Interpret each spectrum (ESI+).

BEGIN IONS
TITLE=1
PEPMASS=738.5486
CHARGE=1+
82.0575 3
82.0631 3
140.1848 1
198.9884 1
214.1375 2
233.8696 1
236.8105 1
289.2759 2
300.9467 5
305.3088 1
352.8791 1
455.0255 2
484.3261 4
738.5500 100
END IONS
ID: Best ion formula, uncertain: C40H77NNaO9+. This scan alone may not settle the call. RT 427 s. Collision energy 40.

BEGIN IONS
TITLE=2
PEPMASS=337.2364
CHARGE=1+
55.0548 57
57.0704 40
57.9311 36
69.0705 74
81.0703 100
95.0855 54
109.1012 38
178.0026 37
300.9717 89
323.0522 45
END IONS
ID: Best ion formula, uncertain: C20H33O4+. The spectrum may be mixed. RT 426 s. Collision energy 40.
Peak assignments: m/z 55.0548 C4H7+; m/z 57.0704 C4H9+; m/z 69.0705 C5H9+; m/z 81.0703 C6H9+; m/z 95.0855 C7H11+; m/z 109.1012 C8H13+

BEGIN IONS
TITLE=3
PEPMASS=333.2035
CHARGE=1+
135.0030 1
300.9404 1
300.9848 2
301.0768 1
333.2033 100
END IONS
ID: Best ion formula, uncertain: C18H30NaO4+. This scan alone may not settle the call. RT 427 s. Collision energy 40.

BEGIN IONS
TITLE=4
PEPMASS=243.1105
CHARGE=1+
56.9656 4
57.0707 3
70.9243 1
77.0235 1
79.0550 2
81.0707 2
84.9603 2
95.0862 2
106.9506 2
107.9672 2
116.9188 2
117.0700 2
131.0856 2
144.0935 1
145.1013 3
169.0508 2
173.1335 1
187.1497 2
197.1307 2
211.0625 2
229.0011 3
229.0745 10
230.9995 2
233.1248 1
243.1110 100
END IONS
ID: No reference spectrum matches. No formula scored well. Low-mass fragments fit 145.1013 C11H13+, 131.0856 C10H11+, 117.0700 C9H9+, 95.0862 C7H11+, 81.0707 C6H9+, 79.0550 C6H7+, 77.0235 C2H5O3+, 57.0707 C4H9+. The spectrum may be mixed. RT 428 s. Collision energy 40.

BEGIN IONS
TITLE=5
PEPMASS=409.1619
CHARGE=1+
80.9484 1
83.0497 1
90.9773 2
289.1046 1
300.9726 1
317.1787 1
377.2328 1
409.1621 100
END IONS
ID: Best ion formula, uncertain: C22H26NaO6+. This scan alone may not settle the call. RT 426 s. Collision energy 40.

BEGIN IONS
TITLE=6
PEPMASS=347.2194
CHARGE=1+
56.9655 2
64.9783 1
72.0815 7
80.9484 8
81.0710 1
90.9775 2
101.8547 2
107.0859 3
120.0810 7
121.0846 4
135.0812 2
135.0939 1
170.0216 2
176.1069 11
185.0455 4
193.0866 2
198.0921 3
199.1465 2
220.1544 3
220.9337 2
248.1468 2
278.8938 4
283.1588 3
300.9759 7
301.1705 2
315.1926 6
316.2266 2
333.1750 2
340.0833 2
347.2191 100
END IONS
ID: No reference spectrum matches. No formula scored well. Low-mass fragments fit 135.0812 C9H11O+, 120.0810 C8H10N+, 107.0859 C8H11+, 72.0815 C4H10N+. RT 426 s. Collision energy 40.

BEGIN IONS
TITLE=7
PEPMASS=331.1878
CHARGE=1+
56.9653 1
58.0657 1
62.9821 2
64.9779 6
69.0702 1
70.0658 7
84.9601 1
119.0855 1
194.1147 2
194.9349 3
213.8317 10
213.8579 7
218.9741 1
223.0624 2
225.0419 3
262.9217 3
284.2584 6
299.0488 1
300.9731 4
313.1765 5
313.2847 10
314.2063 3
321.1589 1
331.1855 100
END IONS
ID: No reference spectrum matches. No formula scored well. Low-mass fragments fit 119.0855 C9H11+, 70.0658 C4H8N+, 69.0702 C5H9+, 58.0657 C3H8N+. RT 427 s. Collision energy 40.

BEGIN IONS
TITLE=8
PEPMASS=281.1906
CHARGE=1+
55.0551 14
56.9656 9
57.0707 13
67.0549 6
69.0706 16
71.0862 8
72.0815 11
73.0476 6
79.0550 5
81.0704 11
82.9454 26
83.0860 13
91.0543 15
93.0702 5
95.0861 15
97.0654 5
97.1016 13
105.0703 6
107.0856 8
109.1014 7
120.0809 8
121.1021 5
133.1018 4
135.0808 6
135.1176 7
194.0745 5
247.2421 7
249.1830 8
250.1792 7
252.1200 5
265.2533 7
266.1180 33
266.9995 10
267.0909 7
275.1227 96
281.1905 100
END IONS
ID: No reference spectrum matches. No formula scored well. Low-mass fragments fit 135.1176 C10H15+, 135.0808 C9H11O+, 121.1021 C9H13+, 109.1014 C8H13+, 107.0856 C8H11+, 105.0703 C8H9+, 97.1016 C7H13+, 95.0861 C7H11+, 91.0543 C7H7+, 83.0860 C6H11+, 81.0704 C6H9+, 72.0815 C4H10N+, 71.0862 C5H11+, 69.0706 C5H9+, 67.0549 C5H7+, 57.0707 C4H9+, 55.0551 C4H7+. RT 426 s. Collision energy 40.

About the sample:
Organism or sample type: Triticum aestivum
Mass spectrometer: Thermo Q Exactive HF-X Orbitrap
Strain: Zhoumai 22
Material: grain
Method: positive polarity, C18
Extract: 80% methanol
Sample: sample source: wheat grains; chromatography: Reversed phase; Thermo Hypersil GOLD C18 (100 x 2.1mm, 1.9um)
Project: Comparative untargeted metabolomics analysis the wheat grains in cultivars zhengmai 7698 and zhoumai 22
